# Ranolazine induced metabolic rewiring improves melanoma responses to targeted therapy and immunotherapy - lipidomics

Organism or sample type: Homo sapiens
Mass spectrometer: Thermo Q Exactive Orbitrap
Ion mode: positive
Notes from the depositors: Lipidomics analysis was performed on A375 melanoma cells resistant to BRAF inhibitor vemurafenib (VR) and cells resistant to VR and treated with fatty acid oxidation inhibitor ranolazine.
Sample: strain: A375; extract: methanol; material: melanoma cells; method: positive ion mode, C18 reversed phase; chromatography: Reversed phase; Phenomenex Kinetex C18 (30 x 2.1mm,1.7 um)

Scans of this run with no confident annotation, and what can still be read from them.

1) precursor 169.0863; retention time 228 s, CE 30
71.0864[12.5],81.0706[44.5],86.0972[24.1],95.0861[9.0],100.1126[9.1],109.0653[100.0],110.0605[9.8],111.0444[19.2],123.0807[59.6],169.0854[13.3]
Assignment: Losses from the precursor: CH2O2 to 123.0807, C2H4O2 to 109.0653. Low-mass fragments fit 111.0444 C6H7O2+, 110.0605 C6H8NO+, 109.0653 C7H9O+, 95.0861 C7H11+, 81.0706 C6H9+, 71.0864 C5H11+. The spectrum may be mixed.

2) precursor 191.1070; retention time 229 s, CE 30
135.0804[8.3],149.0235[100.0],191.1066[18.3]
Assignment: Composition C12H15O2+; not identified further. This ion alone may not settle the call. Some main peaks are unassigned, so the spectrum may be mixed. The spectrum may be mixed.

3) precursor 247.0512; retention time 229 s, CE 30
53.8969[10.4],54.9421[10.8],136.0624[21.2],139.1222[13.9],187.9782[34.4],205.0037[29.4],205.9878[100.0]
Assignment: Likely inorganic or metal-containing ion. The spectrum may be mixed.

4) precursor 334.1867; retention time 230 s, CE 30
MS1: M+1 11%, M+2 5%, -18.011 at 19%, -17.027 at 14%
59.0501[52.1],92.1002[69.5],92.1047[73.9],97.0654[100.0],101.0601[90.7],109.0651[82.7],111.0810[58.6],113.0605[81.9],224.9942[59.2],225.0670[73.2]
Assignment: C15H28NO7+; most likely C15H24O7 as [M+NH4]+. No structure assigned. A better scan would help confirm this.
Peak formulas, by exact mass: 59.0501 C3H7O+; 97.0654 C6H9O+; 101.0601 C5H9O2+; 109.0651 C7H9O+; 111.0810 C7H11O+; 113.0605 C6H9O2+

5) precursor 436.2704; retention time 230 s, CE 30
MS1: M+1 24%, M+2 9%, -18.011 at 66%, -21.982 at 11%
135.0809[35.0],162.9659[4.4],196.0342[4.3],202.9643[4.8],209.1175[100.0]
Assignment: Likely CC(C)OCC(O)COc1ccc(C(C)(C)c2ccc(OCC(O)CO)cc2)cc1 (C24H34O6, [M+NH4]+). Likely class: Benzene and substituted derivatives. A better scan would help confirm this.
Structure candidates for C24H34O6 [M+NH4]+, most likely first: CC(C)OCC(O)COc1ccc(C(C)(C)c2ccc(OCC(O)CO)cc2)cc1 (73%); something else (27%)
Peak formulas, by exact mass: 135.0809 C9H11O+; 209.1175 C12H17O3+

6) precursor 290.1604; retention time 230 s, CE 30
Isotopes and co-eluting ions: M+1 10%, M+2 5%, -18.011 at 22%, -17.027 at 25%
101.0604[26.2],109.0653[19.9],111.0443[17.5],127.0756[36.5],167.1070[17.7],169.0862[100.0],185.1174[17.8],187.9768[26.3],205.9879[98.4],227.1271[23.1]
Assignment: Best ion formula, uncertain: C13H24NO6+. This spectrum alone may not be enough to confirm it.
Peak formulas, by exact mass: 101.0604 C5H9O2+; 109.0653 C7H9O+; 111.0443 C6H7O2+; 127.0756 C7H11O2+; 167.1070 C10H15O2+; 169.0862 C9H13O3+; 185.1174 C10H17O3+

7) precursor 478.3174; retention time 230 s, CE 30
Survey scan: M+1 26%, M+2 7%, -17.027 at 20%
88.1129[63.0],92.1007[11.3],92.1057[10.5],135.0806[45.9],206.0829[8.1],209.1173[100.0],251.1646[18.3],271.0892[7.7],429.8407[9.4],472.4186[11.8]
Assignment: Best ion formula, uncertain: C27H44NO6+. This spectrum alone may not be enough to confirm it.

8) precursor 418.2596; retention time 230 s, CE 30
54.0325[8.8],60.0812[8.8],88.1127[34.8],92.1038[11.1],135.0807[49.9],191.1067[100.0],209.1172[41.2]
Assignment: Best ion formula, uncertain: C24H36NO5+. Likely class: Benzene and substituted derivatives. A better scan would help confirm this. The spectrum may be mixed.
Peak formulas, by exact mass: 135.0807 C9H11O+; 191.1067 C12H15O2+

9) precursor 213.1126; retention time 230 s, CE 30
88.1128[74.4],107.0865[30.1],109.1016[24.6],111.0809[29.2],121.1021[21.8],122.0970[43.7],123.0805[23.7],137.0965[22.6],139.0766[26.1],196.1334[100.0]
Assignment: Best ion formula, uncertain: C11H17O4+. This spectrum alone may not be enough to confirm it. The spectrum may be mixed.

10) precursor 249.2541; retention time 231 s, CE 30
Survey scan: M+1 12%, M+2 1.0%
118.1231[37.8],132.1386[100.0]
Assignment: Low-mass fragments fit 132.1386 C7H18NO+, 118.1231 C6H16NO+.

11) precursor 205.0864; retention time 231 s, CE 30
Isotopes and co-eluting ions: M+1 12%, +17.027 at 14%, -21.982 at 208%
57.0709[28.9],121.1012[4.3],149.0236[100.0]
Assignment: [M+H-H2O]+ of C12H14O4; a weak lead is Monobutyl phthalate, CCCCOC(=O)c1ccccc1C(=O)O or something close to it. Likely class: Benzene and substituted derivatives.
Structure candidates for C12H14O4 [M+H-H2O]+, most likely first: Monobutyl phthalate, CCCCOC(=O)c1ccccc1C(=O)O (48%); something else (52%)
Peak formulas, by exact mass: 57.0709 C4H9+; 121.1012 C9H13+ loss of C3O3; 149.0236 C8H5O3+ loss of C4H8

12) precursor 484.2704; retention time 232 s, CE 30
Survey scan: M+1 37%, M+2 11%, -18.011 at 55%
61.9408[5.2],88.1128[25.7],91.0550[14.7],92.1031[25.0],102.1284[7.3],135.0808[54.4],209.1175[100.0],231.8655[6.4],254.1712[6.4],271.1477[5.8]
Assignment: Best ion formula, uncertain: C28H38NO6+. This ion alone may not settle the call.
Peak formulas, by exact mass: 88.1128 C5H14N+; 91.0550 C7H7+; 102.1284 C6H16N+; 135.0808 C9H11O+; 209.1175 C12H17O3+

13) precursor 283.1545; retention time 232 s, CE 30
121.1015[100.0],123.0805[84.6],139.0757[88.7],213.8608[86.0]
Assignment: Best ion formula, uncertain: C15H23O5+. The spectrum may be mixed.
Structure candidates for C15H22O5 [M+H]+, most likely first: C=CC1(C)OC2(CCCCO2)C2(CCCCO2)OC1=O (6%); CCCC(=O)CCC(=O)OC1(C)CC2CCC1OC2=O (4%); something else (90%)
Peak formulas, by exact mass: 121.1015 C9H13+; 123.0805 C8H11O+; 139.0757 C8H11O2+

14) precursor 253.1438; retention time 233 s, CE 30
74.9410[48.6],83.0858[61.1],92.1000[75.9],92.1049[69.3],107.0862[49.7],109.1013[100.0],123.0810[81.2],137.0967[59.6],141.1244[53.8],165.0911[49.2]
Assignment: Best ion formula, uncertain: C14H21O4+. A better scan would help confirm this. The spectrum may be mixed.
Peak formulas, by exact mass: 83.0858 C6H11+; 107.0862 C8H11+; 109.1013 C8H13+; 123.0810 C8H11O+; 137.0967 C9H13O+; 165.0911 C10H13O2+ loss of C4H8O2

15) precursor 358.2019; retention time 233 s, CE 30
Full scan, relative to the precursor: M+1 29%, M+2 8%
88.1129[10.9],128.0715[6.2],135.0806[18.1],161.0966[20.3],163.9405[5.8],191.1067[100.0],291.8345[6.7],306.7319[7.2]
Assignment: Composition C21H28NO4+; not identified further. A better scan would help confirm this.

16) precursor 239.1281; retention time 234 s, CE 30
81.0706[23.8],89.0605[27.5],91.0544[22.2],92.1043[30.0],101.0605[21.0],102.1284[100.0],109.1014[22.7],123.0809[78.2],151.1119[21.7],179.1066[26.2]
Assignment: Best ion formula, uncertain: C13H19O4+. Possibly formed in the source. The spectrum may be mixed.
Peak formulas, by exact mass: 81.0706 C6H9+; 89.0605 C4H9O2+; 91.0544 C7H7+; 101.0605 C5H9O2+; 109.1014 C8H13+; 123.0809 C8H11O+; 151.1119 C10H15O+ loss of C3H4O3

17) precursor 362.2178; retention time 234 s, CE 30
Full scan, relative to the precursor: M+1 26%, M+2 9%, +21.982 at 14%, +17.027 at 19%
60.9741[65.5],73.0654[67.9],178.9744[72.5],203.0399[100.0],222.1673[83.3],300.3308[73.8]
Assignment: Best ion formula, uncertain: C17H32NO7+. A better scan would help confirm this. Some main peaks are unassigned, so the spectrum may be mixed.

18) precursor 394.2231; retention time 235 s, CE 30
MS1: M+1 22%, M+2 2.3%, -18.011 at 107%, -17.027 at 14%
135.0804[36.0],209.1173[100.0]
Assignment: Composition C21H32NO6+; not identified further. A better scan would help confirm this.

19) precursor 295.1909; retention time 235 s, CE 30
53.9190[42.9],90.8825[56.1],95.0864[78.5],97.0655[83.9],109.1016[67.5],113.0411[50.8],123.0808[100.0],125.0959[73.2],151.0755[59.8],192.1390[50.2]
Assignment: Best ion formula, uncertain: C17H27O4+. The spectrum may be mixed.
Structure candidates for C17H26O4 [M+H]+, most likely first: C=CCC1CCCC1OC(=O)CC(C(=O)O)C1CCCC1 (6%); C=CCCCC1CC1OC(=O)CC(C(=O)O)C1CCCC1 (4%); something else (90%)
Peak formulas, by exact mass: 95.0864 C7H11+; 97.0655 C6H9O+; 109.1016 C8H13+; 123.0808 C8H11O+; 125.0959 C8H13O+; 151.0755 C9H11O2+

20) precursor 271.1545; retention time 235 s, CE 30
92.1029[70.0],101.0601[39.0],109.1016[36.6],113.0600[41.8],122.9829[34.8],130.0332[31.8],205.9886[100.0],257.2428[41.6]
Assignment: Best ion formula, uncertain: C14H23O5+. This ion alone may not settle the call. Some main peaks are unassigned, so the spectrum may be mixed. The spectrum may be mixed.

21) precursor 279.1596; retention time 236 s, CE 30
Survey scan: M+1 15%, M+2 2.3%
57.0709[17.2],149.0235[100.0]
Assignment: [M+H]+ of C16H22O4; a weak lead is Dibutyl phthalate, CCCCOC(=O)c1ccccc1C(=O)OCCCC or something close to it. Likely class: Benzene and substituted derivatives.
Structure candidates for C16H22O4 [M+H]+, most likely first: Dibutyl phthalate, CCCCOC(=O)c1ccccc1C(=O)OCCCC (51%); Diisobutyl phthalate, CC(C)COC(=O)c1ccccc1C(=O)OCC(C)C (8%); something else (41%)
Peak formulas, by exact mass: 57.0709 C4H9+; 149.0235 C8H5O3+

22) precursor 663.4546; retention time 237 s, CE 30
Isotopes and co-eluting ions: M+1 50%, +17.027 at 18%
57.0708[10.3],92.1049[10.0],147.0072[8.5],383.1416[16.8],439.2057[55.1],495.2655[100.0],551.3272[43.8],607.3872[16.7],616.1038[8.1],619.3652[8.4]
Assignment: Composition C42H64O4P+; not identified further. A better scan would help confirm this.

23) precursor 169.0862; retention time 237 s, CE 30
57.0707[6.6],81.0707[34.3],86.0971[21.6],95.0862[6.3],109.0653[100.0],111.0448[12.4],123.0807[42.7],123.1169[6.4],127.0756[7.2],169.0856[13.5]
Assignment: Losses from the precursor: CH2O2 to 123.0807, C2H4O2 to 109.0653. Low-mass fragments fit 111.0448 C6H7O2+, 109.0653 C7H9O+, 95.0862 C7H11+, 81.0707 C6H9+, 57.0707 C4H9+. The spectrum may be mixed.

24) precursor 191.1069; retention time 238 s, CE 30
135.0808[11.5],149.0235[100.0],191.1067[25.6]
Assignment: Composition C12H15O2+; not identified further. This ion alone may not settle the call. Some main peaks are unassigned, so the spectrum may be mixed. The spectrum may be mixed.

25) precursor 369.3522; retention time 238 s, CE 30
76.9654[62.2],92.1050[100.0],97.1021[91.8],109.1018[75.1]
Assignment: Composition C27H45+; not identified further. A better scan would help confirm this. The spectrum may be mixed.
Peak formulas, by exact mass: 97.1021 C7H13+; 109.1018 C8H13+

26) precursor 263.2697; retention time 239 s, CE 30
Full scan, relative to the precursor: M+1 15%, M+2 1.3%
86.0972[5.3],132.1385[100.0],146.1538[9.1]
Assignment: The ion at 132.1385 would be the monomer if this is a proton-bound dimer. Low-mass fragments fit 132.1385 C7H18NO+.

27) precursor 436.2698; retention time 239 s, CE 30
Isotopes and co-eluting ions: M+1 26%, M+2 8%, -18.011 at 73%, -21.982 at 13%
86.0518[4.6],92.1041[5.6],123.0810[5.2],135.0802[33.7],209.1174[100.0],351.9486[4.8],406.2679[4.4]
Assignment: Best ion formula, uncertain: C24H38NO6+. This ion alone may not settle the call.
Peak formulas, by exact mass: 123.0810 C8H11O+; 135.0802 C9H11O+; 209.1174 C12H17O3+

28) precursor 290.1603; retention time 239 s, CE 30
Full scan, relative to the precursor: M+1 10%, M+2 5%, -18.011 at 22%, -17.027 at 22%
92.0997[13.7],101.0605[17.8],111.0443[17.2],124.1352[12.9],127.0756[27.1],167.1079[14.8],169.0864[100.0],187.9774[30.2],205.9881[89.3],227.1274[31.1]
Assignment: Best ion formula, uncertain: C13H24NO6+. This spectrum alone may not be enough to confirm it.

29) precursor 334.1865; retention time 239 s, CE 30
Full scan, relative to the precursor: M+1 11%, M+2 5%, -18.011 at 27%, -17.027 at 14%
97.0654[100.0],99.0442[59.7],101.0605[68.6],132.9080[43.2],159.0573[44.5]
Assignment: Best ion formula, uncertain: C15H28NO7+. A better scan would help confirm this.
Peak formulas, by exact mass: 97.0654 C6H9O+; 99.0442 C5H7O2+; 101.0605 C5H9O2+

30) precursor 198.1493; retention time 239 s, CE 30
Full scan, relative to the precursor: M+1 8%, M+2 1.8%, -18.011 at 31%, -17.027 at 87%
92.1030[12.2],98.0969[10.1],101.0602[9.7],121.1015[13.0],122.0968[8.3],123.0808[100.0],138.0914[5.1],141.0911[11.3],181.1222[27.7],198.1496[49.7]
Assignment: C11H20NO2+; most likely C11H19NO2 as [M+H]+. No structure assigned.
Peak formulas, by exact mass: 98.0969 C6H12N+; 101.0602 C5H9O2+ loss of C6H11N; 121.1015 C9H13+ loss of C2H7NO2; 122.0968 C8H12N+ loss of C3H8O2; 123.0808 C8H11O+ loss of C3H9NO; 138.0914 C8H12NO+ loss of C3H8O; 141.0911 C8H13O2+ loss of C3H7N; 198.1496 C11H20NO2+ precursor
